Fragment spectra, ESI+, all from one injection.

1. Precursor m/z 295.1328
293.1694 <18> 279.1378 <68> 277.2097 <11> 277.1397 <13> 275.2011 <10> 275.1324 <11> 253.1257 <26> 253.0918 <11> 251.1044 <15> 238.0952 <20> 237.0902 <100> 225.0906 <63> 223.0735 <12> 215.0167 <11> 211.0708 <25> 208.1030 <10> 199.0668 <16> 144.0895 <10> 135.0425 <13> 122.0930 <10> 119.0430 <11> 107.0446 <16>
Tentative composition C19H19O3+. It comes off at 185 s.

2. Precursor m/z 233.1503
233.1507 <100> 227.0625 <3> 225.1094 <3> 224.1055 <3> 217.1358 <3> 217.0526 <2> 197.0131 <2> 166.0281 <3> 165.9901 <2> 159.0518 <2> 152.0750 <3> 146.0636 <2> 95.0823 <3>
Tentative composition C13H22NaO2+. This ion alone may not settle the call. It comes off at 186 s.

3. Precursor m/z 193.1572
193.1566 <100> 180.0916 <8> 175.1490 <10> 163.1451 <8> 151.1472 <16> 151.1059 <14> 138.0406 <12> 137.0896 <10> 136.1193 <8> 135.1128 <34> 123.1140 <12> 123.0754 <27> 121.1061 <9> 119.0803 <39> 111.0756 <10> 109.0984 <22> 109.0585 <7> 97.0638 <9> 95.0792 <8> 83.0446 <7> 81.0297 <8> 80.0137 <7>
Tentative composition C13H21O+. Much of the strong signal is not assigned to this ion. It comes off at 186 s.

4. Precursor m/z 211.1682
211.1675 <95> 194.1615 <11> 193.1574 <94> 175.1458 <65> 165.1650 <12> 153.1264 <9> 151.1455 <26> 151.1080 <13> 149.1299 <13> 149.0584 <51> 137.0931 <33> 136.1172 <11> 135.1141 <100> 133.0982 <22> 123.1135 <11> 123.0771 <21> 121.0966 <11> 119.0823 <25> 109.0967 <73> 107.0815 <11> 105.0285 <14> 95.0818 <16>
Composition C13H23O2+; not identified further. A better scan would help confirm this. Much of the strong signal is not assigned to this ion. It comes off at 187 s.

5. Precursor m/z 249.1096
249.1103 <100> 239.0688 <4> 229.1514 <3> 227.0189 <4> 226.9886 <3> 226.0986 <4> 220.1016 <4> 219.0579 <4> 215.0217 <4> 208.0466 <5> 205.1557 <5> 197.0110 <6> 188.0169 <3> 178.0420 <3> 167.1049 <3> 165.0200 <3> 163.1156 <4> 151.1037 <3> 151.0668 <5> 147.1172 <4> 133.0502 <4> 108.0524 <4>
Composition C12H18NaO4+; not identified further. This ion alone may not settle the call. It comes off at 188 s.

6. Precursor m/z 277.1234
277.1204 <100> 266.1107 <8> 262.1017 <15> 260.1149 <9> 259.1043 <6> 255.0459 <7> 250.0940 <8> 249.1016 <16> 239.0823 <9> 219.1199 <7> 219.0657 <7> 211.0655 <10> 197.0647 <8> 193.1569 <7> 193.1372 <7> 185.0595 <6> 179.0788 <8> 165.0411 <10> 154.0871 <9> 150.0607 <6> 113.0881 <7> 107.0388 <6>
Tentative composition C19H17O2+. A better scan would help confirm this. It comes off at 189 s.

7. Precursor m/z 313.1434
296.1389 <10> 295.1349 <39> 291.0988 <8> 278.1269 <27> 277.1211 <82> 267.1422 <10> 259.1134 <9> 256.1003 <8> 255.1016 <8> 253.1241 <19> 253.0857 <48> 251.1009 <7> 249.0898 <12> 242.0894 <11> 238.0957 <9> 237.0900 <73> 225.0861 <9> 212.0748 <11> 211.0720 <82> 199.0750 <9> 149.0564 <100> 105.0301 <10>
Tentative composition C19H21O4+. A better scan would help confirm this. It comes off at 189 s.

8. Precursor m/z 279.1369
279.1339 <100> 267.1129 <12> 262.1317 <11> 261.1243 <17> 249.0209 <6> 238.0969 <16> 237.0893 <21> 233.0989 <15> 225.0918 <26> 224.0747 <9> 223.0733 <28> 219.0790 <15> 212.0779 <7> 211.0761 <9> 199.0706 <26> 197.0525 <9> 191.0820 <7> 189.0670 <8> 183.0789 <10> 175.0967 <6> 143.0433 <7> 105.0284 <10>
Tentative composition C19H19O2+. It comes off at 192 s.

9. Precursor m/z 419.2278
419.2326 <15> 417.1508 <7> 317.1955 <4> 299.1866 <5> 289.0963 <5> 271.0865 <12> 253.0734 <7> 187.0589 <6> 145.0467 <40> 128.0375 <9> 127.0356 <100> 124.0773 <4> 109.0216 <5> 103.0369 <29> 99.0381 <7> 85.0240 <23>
Tentative composition C20H35O9+. A better scan would help confirm this. Much of the strong signal is not assigned to this ion. It comes off at 194 s.

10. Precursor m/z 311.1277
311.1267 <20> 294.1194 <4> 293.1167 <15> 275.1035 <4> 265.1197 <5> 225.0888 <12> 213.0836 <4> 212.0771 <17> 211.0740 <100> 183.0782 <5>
Ion C19H19O4+, likely [M+H]+ of C19H18O4; structure open. Estimated probability 0.74. It comes off at 195 s.
Candidates for C19H18O4 [M+H]+, with the chance of each: O=C1CCc2ccc(O)c(c2)-c2cc(ccc2O)CCC(=O)C1 (in silico): 0.07 | O=C1C=CC(O)Cc2ccc(O)c(c2)-c2cc(ccc2O)CC1: 0.06 | not listed: 0.87
Fragment ions: 183.0782 C13H11O+ (C6H8O3 lost) | 211.0740 C14H11O2+ (C5H8O2 lost) | 225.0888 C15H13O2+ (C4H6O2 lost) | 265.1197 C18H17O2+ (CH2O2 lost) | 275.1035 C19H15O2+ (2 H2O lost) | 293.1167 C19H17O3+ (H2O lost) | 311.1267 precursor

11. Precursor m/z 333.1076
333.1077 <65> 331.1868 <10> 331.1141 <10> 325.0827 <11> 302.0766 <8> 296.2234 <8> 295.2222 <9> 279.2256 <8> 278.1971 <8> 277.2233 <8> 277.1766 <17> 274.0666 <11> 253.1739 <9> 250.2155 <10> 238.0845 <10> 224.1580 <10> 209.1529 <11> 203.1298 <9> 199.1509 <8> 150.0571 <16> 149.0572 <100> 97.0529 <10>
Tentative composition C19H18NaO4+. This ion alone may not settle the call. It comes off at 196 s.

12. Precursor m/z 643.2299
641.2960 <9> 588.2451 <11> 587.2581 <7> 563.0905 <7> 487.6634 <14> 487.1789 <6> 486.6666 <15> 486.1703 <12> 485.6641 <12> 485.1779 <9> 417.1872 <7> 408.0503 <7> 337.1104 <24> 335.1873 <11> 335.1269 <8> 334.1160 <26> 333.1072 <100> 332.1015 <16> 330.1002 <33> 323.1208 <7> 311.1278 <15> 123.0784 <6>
No confident match or formula. It comes off at 196 s.

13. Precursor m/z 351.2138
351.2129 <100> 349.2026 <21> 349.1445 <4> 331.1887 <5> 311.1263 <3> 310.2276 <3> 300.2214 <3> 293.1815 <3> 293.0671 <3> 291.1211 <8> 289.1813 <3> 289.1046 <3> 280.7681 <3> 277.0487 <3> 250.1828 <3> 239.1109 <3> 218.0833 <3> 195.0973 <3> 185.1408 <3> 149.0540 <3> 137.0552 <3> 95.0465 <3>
Tentative composition C18H32NaO5+. A better scan would help confirm this. It comes off at 197 s.

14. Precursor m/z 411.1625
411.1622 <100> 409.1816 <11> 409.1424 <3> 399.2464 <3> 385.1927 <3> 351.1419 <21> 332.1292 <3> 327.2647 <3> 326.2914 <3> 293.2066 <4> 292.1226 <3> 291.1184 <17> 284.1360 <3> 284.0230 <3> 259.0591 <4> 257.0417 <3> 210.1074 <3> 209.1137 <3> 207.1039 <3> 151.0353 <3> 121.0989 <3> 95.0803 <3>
Tentative composition C18H28NaO9+. It comes off at 197 s.

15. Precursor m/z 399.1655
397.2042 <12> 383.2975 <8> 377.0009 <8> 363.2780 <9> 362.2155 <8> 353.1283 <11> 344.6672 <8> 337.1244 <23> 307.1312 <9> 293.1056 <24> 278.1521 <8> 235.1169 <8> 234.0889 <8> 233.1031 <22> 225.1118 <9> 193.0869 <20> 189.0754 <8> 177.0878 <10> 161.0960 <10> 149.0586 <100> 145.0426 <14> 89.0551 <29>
Ion C19H27O9+, likely [M+H]+ of C19H26O9; structure open. Class: Benzene and substituted derivatives. A better scan would help confirm this. Estimated probability 0.88. It comes off at 198 s.
Candidates for C19H26O9 [M+H]+, with the chance of each: O=C(CCC(=O)OCCOCCOC(=O)c1ccccc1)OCCOCCO (in silico): 0.10 | O=C(O)CCC(=O)OCCOCCOCCOCCOC(=O)c1ccccc1 (in silico): 0.03 | not listed: 0.87
Fragment ions: 149.0586 C9H9O2+ | 161.0960 C11H13O+ | 189.0754 C8H13O5+ | 193.0869 C11H13O3+ | 225.1118 C12H17O4+ (C7H10O5 lost) | 233.1031 C10H17O6+ (C9H10O3 lost) | 235.1169 C10H19O6+ (C9H8O3 lost) | 337.1244 C17H21O7+ (C2H6O2 lost)

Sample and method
Sample origin: Homo sapiens
Instrument: maXis
Study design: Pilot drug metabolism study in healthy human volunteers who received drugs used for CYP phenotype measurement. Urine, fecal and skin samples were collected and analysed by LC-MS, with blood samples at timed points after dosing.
Clinical group: healthy
Material: skin
Title: DrugMetabolism
